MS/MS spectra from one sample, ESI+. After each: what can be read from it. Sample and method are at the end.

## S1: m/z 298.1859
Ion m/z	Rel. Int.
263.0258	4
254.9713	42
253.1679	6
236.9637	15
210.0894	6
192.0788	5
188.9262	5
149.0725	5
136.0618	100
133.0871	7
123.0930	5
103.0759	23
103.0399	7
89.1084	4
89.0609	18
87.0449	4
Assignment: Ion formula probably C12H28NO7+. A better scan would help confirm this. Estimated probability 0.79. tR 0.9 min.
Peak assignments: 87.0449: C4H7O2+; 89.0609: C4H9O2+; 103.0399: C4H7O3+ loss of C8H21NO4; 103.0759: C5H11O2+ loss of C7H17NO5; 253.1679: C11H25O6+ loss of CH3NO

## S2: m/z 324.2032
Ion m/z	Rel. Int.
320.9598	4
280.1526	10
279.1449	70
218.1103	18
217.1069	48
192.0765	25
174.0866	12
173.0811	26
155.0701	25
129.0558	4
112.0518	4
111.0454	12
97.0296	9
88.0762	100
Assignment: Precursor loses C2H7N to 279.1449. Low-mass fragments fit 88.0762 C4H10NO+. Ranked ion formulas (unconfirmed): C14H30NO7+ (68% of fragment height). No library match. tR 0.9 min.

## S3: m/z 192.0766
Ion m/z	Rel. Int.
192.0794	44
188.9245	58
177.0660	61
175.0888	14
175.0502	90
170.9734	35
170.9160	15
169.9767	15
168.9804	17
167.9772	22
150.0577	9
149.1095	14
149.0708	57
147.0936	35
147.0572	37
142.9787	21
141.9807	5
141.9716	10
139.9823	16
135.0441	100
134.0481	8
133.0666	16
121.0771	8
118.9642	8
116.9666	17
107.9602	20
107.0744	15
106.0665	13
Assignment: C9H10N3O2+; most likely C9H9N3O2 as [M+H]+. No structure assigned. tR 1.0 min.

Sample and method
Species: Homo sapiens
Acquired on: Q Exactive
Preparation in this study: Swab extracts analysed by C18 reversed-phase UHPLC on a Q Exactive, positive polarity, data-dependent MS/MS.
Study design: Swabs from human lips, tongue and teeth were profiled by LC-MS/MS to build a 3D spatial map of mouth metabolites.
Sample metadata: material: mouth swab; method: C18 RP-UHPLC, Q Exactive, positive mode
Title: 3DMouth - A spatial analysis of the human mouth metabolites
Keywords: Human, Swab, Mouth, Teeth
